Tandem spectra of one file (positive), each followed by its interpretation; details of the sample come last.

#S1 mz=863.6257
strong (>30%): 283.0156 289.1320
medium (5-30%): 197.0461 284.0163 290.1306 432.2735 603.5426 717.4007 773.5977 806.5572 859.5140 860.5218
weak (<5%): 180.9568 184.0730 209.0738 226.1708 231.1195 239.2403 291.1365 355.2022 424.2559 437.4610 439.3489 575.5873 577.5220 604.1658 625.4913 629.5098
Tentative composition C49H88N2O8P+. Eluted at 8.6 min.
Peak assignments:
- m/z 184.0730 C5H15NO4P+

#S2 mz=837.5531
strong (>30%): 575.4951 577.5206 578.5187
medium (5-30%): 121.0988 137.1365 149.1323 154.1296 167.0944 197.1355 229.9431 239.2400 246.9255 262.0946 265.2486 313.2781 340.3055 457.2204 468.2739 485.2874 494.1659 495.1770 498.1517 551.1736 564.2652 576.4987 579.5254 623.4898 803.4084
Tentative composition C43H82O13P+. A better scan would help confirm this. (p = 0.72). Eluted at 8.6 min.
Peak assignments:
- m/z 623.4898 C37H67O7+
- m/z 577.5206 C37H69O4+
- m/z 485.2874 C22H46O9P+
- m/z 468.2739 C25H40O8+•
- m/z 149.1323 C11H17+

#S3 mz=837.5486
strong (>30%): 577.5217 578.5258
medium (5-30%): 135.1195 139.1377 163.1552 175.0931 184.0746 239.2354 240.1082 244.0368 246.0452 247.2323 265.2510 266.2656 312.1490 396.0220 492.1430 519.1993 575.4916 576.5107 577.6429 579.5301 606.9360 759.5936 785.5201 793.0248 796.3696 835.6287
Likely formula C43H81O13P ([M+H]+, ion C43H82O13P+). Class: Glycerophospholipids. (p = 0.74). Eluted at 8.7 min.
Peak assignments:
- m/z 785.5201 C39H78O13P+ (C4H4 lost)
- m/z 577.5217 C37H69O4+
- m/z 576.5107 C37H68O4+•
- m/z 265.2510 C18H33O+
- m/z 244.0368 C13H8O5+•
- m/z 239.2354 C16H31O+

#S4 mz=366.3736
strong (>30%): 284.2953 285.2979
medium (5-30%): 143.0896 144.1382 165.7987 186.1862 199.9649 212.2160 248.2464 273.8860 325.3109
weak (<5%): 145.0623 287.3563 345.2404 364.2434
Tentative composition C24H48NO+. A better scan would help confirm this. (p = 0.74). Eluted at 8.8 min.
Peak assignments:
- m/z 284.2953 C18H38NO+ (C6H10 lost)
- m/z 186.1862 C11H24NO+
- m/z 144.1382 C8H18NO+

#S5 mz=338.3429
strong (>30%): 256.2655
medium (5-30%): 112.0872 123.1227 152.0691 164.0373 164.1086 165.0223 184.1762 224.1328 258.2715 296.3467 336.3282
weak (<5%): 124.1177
Tentatively N-cyclohexylhexadecanamide, CCCCCCCCCCCCCCCC(=O)NC1CCCCC1 or a related isomer (C22H43NO, [M+H]+). A better scan would help confirm this. (p = 0.67). Eluted at 8.8 min.
Chance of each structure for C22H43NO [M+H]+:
- N-cyclohexylhexadecanamide, CCCCCCCCCCCCCCCC(=O)NC1CCCCC1 (67%)
- none of these (33%)
Peak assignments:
- m/z 256.2655 C16H34NO+ (C6H10 lost)

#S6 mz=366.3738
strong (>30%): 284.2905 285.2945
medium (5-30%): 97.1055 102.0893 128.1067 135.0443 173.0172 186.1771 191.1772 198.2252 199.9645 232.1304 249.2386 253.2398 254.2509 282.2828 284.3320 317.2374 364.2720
Tentative composition C24H48NO+. Some main peaks are unassigned, so the spectrum may be mixed. Eluted at 8.9 min.

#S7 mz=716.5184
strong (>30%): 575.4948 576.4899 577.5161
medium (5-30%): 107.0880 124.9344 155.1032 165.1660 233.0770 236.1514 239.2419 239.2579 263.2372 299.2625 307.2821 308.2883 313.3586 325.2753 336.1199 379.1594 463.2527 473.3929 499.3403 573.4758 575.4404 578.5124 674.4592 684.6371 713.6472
Likely formula C39H74NO8P ([M+H]+, ion C39H75NO8P+). Class: Glycerophospholipids. (p = 0.70). Eluted at 9.0 min.
Peak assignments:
- m/z 578.5124 C36H68NO4+
- m/z 577.5161 C37H69O4+
- m/z 499.3403 C24H52O8P+
- m/z 336.1199 C13H23NO7P+
- m/z 325.2753 C20H37O3+
- m/z 299.2625 C21H33N+•
- m/z 263.2372 C18H31O+
- m/z 236.1514 C10H22NO5+
- m/z 233.0770 C6H18O7P+

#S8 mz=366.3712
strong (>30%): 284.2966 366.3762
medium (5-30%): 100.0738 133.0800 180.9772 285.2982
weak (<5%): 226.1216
Likely N-cyclohexyloctadecanamide, CCCCCCCCCCCCCCCCCC(=O)NC1CCCCC1 or a close isomer (C24H47NO, [M+H]+). A better scan would help confirm this. (p = 0.72). Eluted at 9.0 min.
Chance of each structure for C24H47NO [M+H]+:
- N-cyclohexyloctadecanamide, CCCCCCCCCCCCCCCCCC(=O)NC1CCCCC1 (72%)
- none of these (28%)
Peak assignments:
- m/z 366.3762 C24H48NO+ (precursor)
- m/z 284.2966 C18H38NO+ (C6H10 lost)

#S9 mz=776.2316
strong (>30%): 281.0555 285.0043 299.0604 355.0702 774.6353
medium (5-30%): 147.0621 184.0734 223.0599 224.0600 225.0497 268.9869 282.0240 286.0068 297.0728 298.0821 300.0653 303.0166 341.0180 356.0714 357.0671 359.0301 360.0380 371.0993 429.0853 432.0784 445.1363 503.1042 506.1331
Reads as siloxane background ion. A better scan would help confirm this. (p = 0.93). Eluted at 9.1 min.

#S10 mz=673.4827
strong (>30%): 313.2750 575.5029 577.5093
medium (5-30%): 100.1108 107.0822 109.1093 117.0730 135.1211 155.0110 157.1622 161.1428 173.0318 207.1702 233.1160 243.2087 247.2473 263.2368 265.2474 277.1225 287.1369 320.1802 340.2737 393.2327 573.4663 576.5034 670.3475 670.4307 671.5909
Likely formula C37H69O8P ([M+H]+, ion C37H70O8P+). Class: Glycerophospholipids. (p = 0.80). Eluted at 9.1 min.
Peak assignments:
- m/z 575.5029 C37H67O4+ (H3PO4 lost)
- m/z 573.4663 C33H66O5P+
- m/z 340.2737 C24H36O+•
- m/z 313.2750 C19H37O3+
- m/z 277.1225 C19H17O2+
- m/z 263.2368 C18H31O+
- m/z 233.1160 C14H17O3+
- m/z 155.0110 C3H8O5P+

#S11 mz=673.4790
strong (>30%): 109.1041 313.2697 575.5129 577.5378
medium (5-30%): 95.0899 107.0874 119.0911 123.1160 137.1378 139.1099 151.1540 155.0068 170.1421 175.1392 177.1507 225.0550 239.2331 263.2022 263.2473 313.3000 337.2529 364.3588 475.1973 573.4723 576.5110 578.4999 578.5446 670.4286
Tentative composition C37H70O8P+. A better scan would help confirm this. Some main peaks are unassigned, so the spectrum may be mixed. Eluted at 9.1 min.

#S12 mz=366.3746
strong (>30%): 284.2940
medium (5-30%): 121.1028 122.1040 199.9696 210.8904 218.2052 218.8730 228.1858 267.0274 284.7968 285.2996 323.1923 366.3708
Likely N-cyclohexyloctadecanamide, CCCCCCCCCCCCCCCCCC(=O)NC1CCCCC1 or a close isomer (C24H47NO, [M+H]+). A better scan would help confirm this. (p = 0.73). Eluted at 9.2 min.
Chance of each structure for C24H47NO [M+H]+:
- N-cyclohexyloctadecanamide, CCCCCCCCCCCCCCCCCC(=O)NC1CCCCC1 (73%)
- none of these (27%)
Peak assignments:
- m/z 366.3708 C24H48NO+ (precursor)
- m/z 284.2940 C18H38NO+ (C6H10 lost)

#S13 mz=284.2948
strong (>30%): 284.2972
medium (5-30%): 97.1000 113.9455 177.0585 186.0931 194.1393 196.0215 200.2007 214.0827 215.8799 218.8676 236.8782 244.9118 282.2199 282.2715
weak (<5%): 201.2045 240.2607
Tentative composition C18H38NO+. Eluted at 9.4 min.

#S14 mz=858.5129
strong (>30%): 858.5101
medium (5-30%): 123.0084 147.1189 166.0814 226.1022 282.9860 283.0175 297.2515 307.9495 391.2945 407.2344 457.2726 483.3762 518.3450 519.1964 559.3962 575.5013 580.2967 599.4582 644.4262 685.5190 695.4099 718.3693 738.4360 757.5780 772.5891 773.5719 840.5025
Tentatively the lipid PI 34:2 (C43H79O13P, [M+Na]+). What was isolated is the M+1 isotope of that ion. (p = 0.61). Eluted at 9.4 min.

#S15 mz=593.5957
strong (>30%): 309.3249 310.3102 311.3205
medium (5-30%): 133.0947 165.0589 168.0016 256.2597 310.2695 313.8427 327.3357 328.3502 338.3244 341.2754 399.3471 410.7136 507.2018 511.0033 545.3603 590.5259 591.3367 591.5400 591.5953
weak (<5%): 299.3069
Tentative composition C38H77N2O2+. A better scan would help confirm this. (p = 0.70). Eluted at 9.5 min.
Chance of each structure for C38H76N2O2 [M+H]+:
- CCCCCCCCCCCCCCCCCC(=O)NCCNC(=O)CCCCCCCCCCCCCCCCC (24%)
- CC(C)CCCCCCCCCCCCCCC(=O)NCCNC(=O)CCCCCCCCCCCCCCC(C)C (4%)
- none of these (72%)
Peak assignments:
- m/z 327.3357 C20H43N2O+
- m/z 310.3102 C20H40NO+
- m/z 309.3249 C20H41N2+

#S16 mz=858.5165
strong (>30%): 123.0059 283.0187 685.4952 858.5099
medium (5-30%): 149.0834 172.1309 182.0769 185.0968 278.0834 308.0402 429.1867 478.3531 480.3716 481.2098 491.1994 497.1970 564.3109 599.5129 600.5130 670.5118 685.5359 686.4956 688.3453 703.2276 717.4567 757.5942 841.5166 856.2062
Tentatively the lipid PI 34:2 (C43H79O13P, [M+Na]+). What was isolated is the M+1 isotope of that ion. (p = 0.52). Eluted at 9.5 min.

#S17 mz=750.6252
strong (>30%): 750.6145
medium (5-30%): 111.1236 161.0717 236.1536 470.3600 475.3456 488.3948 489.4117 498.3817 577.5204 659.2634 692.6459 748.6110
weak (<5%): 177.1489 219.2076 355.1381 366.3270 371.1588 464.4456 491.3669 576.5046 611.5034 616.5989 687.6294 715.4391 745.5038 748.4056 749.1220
Tentative composition C45H84NO7+. Eluted at 9.5 min.

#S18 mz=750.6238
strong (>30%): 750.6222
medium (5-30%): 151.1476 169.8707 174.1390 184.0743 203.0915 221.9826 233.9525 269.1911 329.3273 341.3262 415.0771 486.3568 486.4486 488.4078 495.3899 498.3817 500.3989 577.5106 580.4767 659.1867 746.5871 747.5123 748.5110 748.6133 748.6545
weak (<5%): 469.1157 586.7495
Candidate ion formulas, none certain: C45H84NO7+ 0.40. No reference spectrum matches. Eluted at 9.5 min.

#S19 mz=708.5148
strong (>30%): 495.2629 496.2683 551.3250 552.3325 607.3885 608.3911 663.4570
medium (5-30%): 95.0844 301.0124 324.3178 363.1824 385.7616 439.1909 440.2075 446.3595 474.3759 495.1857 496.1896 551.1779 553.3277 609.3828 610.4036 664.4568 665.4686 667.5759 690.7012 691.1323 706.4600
Mass differences fit C2H7N to 663.4570. Candidate ion formulas, none certain: C37H75NO9P+ 0.35. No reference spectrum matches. Eluted at 10.4 min.

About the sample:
MS platform: maXis
Method: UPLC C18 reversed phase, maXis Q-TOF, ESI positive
Run type: pooled QC
Dataset: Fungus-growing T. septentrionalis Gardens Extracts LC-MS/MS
Tags: Trachymyrmex septentrionalis
Repository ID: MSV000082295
